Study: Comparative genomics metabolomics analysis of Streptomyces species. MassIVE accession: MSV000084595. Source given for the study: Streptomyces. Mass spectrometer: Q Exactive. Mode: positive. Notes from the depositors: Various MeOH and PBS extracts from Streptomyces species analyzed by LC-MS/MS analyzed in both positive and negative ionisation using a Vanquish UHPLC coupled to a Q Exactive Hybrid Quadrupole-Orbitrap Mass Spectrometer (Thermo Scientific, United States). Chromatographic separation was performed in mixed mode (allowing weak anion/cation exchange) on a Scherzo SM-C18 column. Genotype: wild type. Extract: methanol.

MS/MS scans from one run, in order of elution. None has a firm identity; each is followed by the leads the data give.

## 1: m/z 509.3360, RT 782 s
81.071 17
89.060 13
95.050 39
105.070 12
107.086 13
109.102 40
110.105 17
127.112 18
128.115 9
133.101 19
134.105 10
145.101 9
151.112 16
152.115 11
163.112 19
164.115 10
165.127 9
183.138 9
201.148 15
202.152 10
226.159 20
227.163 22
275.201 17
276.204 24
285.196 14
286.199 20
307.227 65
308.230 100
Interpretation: Small ions: 165.127 C11H17O+, 151.112 C10H15O+, 145.101 C11H13+, 133.101 C10H13+, 127.112 C8H15O+, 109.102 C8H13+, 107.086 C8H11+, 105.070 C8H9+, 95.050 C6H7O+, 89.060 C4H9O2+, 81.071 C6H9+. No formula scored well. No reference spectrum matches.

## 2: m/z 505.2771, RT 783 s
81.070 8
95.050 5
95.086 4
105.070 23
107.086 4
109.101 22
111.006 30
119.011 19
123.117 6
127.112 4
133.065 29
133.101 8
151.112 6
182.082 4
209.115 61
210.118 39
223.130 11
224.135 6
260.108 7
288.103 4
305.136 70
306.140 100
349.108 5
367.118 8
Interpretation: Best ion formula, uncertain: C26H42NaO8+.
Peak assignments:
  81.070 = C6H9+
  95.050 = C6H7O+
  95.086 = C7H11+
  105.070 = C8H9+
  107.086 = C8H11+
  109.101 = C8H13+
  111.006 = C3H4NaO3+
  119.011 = C5H4NaO2+
  123.117 = C9H15+
  127.112 = C8H15O+
  133.065 = C9H9O+
  133.101 = C10H13+
  151.112 = C10H15O+
  209.115 = C10H18NaO3+
  305.136 = C15H22NaO5+

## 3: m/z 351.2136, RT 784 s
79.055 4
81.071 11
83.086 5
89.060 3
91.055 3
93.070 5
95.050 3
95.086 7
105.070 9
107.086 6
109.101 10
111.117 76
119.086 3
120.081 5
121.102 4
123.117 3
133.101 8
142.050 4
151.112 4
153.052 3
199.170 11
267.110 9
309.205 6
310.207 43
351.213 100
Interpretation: Small ions: 151.112 C10H15O+, 142.050 C6H8NO3+, 133.101 C10H13+, 121.102 C9H13+, 120.081 C8H10N+, 111.117 C8H15+, 109.101 C8H13+, 107.086 C8H11+, 105.070 C8H9+, 95.086 C7H11+, 93.070 C7H9+, 83.086 C6H11+, 81.071 C6H9+, 79.055 C6H7+. No formula scored well. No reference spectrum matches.

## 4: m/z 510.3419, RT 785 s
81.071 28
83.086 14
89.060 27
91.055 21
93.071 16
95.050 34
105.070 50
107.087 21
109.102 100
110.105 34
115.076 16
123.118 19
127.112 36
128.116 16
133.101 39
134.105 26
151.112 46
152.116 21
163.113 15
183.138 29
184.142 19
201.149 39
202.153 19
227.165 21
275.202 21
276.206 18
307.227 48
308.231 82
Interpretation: Best ion formula, uncertain: C28H48NO7+.
Peak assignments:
  81.071 = C6H9+
  83.086 = C6H11+
  91.055 = C7H7+
  93.071 = C7H9+
  95.050 = C6H7O+
  105.070 = C8H9+
  107.087 = C8H11+
  109.102 = C8H13+
  115.076 = C6H11O2+
  123.118 = C9H15+
  127.112 = C8H15O+
  133.101 = C10H13+
  151.112 = C10H15O+
  163.113 = C11H15O+
  183.138 = C11H19O2+
  201.149 = C11H21O3+
  227.165 = C13H23O3+
  307.227 = C19H31O3+

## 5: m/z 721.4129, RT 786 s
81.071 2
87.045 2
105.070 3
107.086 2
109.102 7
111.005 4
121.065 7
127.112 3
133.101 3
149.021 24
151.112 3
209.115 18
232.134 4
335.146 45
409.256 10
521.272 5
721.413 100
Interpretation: Small ions: 151.112 C10H15O+, 133.101 C10H13+, 127.112 C8H15O+, 121.065 C8H9O+, 109.102 C8H13+, 105.070 C8H9+. Ranked ion formulas (unconfirmed): C37H62NaO12+ (87% of fragment height). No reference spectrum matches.

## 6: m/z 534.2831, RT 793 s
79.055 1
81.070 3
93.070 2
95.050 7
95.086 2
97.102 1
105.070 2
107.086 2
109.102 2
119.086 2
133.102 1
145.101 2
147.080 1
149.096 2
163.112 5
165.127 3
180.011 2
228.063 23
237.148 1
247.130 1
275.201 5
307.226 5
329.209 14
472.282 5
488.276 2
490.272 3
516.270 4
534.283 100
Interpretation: Small ions: 163.112 C11H15O+, 149.096 C10H13O+, 145.101 C11H13+, 133.102 C10H13+, 119.086 C9H11+, 109.102 C8H13+, 107.086 C8H11+, 105.070 C8H9+, 97.102 C7H13+, 95.086 C7H11+, 95.050 C6H7O+, 93.070 C7H9+, 81.070 C6H9+, 79.055 C6H7+. No formula scored well. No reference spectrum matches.

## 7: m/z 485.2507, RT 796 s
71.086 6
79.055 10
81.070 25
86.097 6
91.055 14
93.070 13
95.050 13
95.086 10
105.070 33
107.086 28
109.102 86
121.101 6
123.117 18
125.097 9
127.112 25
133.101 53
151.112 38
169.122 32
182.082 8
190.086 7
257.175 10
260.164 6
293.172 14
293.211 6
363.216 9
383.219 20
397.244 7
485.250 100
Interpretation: Best ion formula, uncertain: C26H38NaO7+.
Peak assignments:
  71.086 = C5H11+
  79.055 = C6H7+
  81.070 = C6H9+
  91.055 = C7H7+
  93.070 = C7H9+
  95.050 = C6H7O+
  95.086 = C7H11+
  105.070 = C8H9+
  107.086 = C8H11+
  109.102 = C8H13+
  121.101 = C9H13+
  123.117 = C9H15+
  125.097 = C8H13O+
  127.112 = C8H15O+
  133.101 = C10H13+
  151.112 = C10H15O+
  169.122 = C10H17O2+
  257.175 = C14H25O4+
  293.172 = C15H26NaO4+
  293.211 = C16H30NaO3+
  363.216 = C19H32NaO5+
  383.219 = C22H32NaO4+
  485.250 = C26H38NaO7+ precursor

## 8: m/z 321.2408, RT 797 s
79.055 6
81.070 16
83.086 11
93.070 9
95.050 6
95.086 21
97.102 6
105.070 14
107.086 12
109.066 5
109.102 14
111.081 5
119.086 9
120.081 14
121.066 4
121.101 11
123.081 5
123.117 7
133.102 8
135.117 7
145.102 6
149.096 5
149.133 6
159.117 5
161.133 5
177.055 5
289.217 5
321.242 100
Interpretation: Small ions: 149.096 C10H13O+, 135.117 C10H15+, 133.102 C10H13+, 123.117 C9H15+, 121.101 C9H13+, 121.066 C8H9O+, 120.081 C8H10N+, 119.086 C9H11+, 111.081 C7H11O+, 109.102 C8H13+, 107.086 C8H11+, 105.070 C8H9+, 97.102 C7H13+, 95.086 C7H11+, 93.070 C7H9+, 83.086 C6H11+, 81.070 C6H9+. No formula scored well. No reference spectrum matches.
